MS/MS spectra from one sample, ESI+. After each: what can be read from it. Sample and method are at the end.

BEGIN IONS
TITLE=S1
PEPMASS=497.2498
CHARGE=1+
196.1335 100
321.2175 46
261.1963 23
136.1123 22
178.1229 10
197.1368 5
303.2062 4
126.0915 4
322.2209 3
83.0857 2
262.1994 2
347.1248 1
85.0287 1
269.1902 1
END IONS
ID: Tentative composition C24H37N2O9+. This ion alone may not settle the call. tR 3.2 min.
Peak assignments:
- 126.0915 = C7H12NO+
- 136.1123 = C9H14N+
- 178.1229 = C11H16NO+
- 196.1335 = C11H18NO2+
- 261.1963 = C16H25N2O+
- 303.2062 = C18H27N2O2+ (loss of C6H10O7)
- 321.2175 = C18H29N2O3+ (loss of C6H8O6)

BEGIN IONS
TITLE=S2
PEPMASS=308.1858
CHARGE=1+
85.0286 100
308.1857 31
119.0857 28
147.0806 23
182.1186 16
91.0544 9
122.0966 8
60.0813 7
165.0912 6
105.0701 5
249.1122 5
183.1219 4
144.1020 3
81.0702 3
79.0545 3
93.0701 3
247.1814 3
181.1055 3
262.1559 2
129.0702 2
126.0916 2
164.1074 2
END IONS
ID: Tentative composition C17H26NO4+. tR 3.0 min.
Peak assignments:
- 60.0813 = C3H10N+
- 85.0286 = C4H5O2+
- 91.0544 = C7H7+
- 105.0701 = C8H9+
- 119.0857 = C9H11+ (loss of C8H15NO4)
- 122.0966 = C8H12N+ (loss of C9H14O4)
- 147.0806 = C10H11O+ (loss of C7H15NO3)
- 165.0912 = C10H13O2+ (loss of C7H13NO2)
- 182.1186 = C10H16NO2+ (loss of C7H10O2)
- 249.1122 = C14H17O4+ (loss of C3H9N)
- 308.1857 = C17H26NO4+ (precursor)

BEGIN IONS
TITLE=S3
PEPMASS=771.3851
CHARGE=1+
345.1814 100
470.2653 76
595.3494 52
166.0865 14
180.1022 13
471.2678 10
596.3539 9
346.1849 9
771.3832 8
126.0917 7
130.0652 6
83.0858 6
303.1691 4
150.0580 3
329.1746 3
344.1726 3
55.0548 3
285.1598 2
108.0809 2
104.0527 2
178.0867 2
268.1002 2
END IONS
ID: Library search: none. No formula scored well. Low-mass fragments fit 130.0652 C9H8N+, 126.0917 C7H12NO+, 83.0858 C6H11+. tR 3.1 min.

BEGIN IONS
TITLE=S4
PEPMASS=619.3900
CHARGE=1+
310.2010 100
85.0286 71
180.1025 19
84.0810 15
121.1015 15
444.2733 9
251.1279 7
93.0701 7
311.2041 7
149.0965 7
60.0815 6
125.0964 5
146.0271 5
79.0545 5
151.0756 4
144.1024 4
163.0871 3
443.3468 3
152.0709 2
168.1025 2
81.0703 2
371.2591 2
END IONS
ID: Possibly a dimer of the ion at 310.2010. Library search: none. No formula scored well. Low-mass fragments fit 149.0965 C10H13O+, 125.0964 C8H13O+, 121.1015 C9H13+, 93.0701 C7H9+, 85.0286 C4H5O2+, 84.0810 C5H10N+, 60.0815 C3H10N+. tR 3.4 min.

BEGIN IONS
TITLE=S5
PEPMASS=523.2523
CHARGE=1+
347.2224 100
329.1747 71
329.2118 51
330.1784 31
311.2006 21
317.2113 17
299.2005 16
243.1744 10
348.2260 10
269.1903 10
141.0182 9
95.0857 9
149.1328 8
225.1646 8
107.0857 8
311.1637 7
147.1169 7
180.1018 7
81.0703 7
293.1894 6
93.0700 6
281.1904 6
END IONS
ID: Ion C27H39O10+, likely [M+H]+ of C27H38O10; structure open. Class: Steroids and steroid derivatives. tR 3.1 min.
Peak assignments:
- 81.0703 = C6H9+
- 93.0700 = C7H9+
- 95.0857 = C7H11+
- 107.0857 = C8H11+
- 141.0182 = C6H5O4+
- 147.1169 = C11H15+
- 149.1328 = C11H17+
- 225.1646 = C17H21+
- 243.1744 = C17H23O+
- 269.1903 = C19H25O+
- 281.1904 = C20H25O+
- 293.1894 = C21H25O+
- 299.2005 = C20H27O2+
- 311.1637 = C20H23O3+
- 311.2006 = C21H27O2+
- 317.2113 = C20H29O3+
- 329.1747 = C20H25O4+ (loss of C7H14O6)
- 329.2118 = C21H29O3+ (loss of C6H10O7)
- 347.2224 = C21H31O4+ (loss of C6H8O6)

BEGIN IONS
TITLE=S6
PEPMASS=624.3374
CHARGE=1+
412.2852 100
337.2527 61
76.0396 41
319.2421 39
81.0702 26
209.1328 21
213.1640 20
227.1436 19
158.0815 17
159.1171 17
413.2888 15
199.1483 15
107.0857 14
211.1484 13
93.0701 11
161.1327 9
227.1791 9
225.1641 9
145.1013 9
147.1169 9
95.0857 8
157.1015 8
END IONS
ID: [M+H-H2O]+ of C32H51NO12; a weak lead is CC(CCC(=O)NCC(=O)O)C1CCC2C3C(O)CC4CC(OC5OC(C(=O)O)C(O)C(O)C5O)CCC4(C)C3CC(O)C12C or something close to it. Class: Steroids and steroid derivatives. tR 3.2 min.
Ranked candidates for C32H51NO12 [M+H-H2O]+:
- CC(CCC(=O)NCC(=O)O)C1CCC2C3C(O)CC4CC(OC5OC(C(=O)O)C(O)C(O)C5O)CCC4(C)C3CC(O)C12C, p=12%
- CC(CCC(=O)NCC(=O)O)C1CCC2C3C(O)CC4CC(O)CCC4(C)C3CC(OC3OC(C(=O)O)C(O)C(O)C3O)C12C (in silico), p=6%
- CC(CCC(=O)NCC(=O)O)C1CCC2C3CCC4CC(OC5OC(C(=O)O)C(O)C(O)C5O)CC(O)C4(C)C3CC(O)C12C, p=5%
- other, p=77%
Peak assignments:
- 76.0396 = C2H6NO2+
- 81.0702 = C6H9+
- 93.0701 = C7H9+
- 95.0857 = C7H11+
- 107.0857 = C8H11+
- 145.1013 = C11H13+
- 147.1169 = C11H15+
- 157.1015 = C12H13+
- 158.0815 = C7H12NO3+
- 159.1171 = C12H15+
- 161.1327 = C12H17+
- 199.1483 = C15H19+
- 209.1328 = C16H17+
- 211.1484 = C16H19+
- 213.1640 = C16H21+
- 225.1641 = C17H21+
- 227.1436 = C16H19O+
- 227.1791 = C17H23+
- 319.2421 = C24H31+
- 337.2527 = C24H33O+
- 412.2852 = C26H38NO3+

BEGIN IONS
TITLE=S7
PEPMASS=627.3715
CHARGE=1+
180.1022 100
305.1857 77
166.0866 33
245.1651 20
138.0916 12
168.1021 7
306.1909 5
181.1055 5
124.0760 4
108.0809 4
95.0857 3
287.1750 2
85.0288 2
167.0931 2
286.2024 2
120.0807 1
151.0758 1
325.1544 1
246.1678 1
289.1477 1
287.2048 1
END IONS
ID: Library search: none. No formula scored well. Low-mass fragments fit 138.0916 C8H12NO+. tR 2.9 min.

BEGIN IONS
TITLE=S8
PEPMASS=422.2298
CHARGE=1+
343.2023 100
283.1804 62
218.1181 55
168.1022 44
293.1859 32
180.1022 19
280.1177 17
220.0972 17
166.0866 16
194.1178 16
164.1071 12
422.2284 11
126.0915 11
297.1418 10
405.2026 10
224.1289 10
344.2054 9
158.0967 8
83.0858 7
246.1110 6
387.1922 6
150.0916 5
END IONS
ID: Ion C21H32N3O6+, likely [M+H]+ of C21H31N3O6; structure open. Class: Carboxylic acids and derivatives. This scan alone may not settle the call. tR 2.9 min.
Peak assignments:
- 83.0858 = C6H11+
- 126.0915 = C7H12NO+
- 150.0916 = C9H12NO+
- 158.0967 = C11H12N+
- 164.1071 = C10H14NO+
- 166.0866 = C9H12NO2+
- 168.1022 = C9H14NO2+
- 180.1022 = C10H14NO2+
- 194.1178 = C11H16NO2+
- 218.1181 = C13H16NO2+
- 220.0972 = C12H14NO3+
- 224.1289 = C12H18NO3+ (loss of C9H14N2O3)
- 280.1177 = C14H18NO5+ (loss of C7H14N2O)
- 283.1804 = C18H23N2O+ (loss of C3H9NO5)
- 293.1859 = C16H25N2O3+ (loss of C5H7NO3)
- 343.2023 = C20H27N2O3+ (loss of CH5NO3)
- 387.1922 = C21H27N2O5+ (loss of H2O + NH3)
- 405.2026 = C21H29N2O6+ (loss of NH3)
- 422.2284 = C21H32N3O6+ (precursor)

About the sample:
Source: Homo sapiens
Mass spectrometer: Q Exactive
Run details: extract: methanol; material: urine; method: C18 positive ESI, Q Exactive; clinical group: healthy
Dataset: Amerindians UrbanizationGradient
Accession: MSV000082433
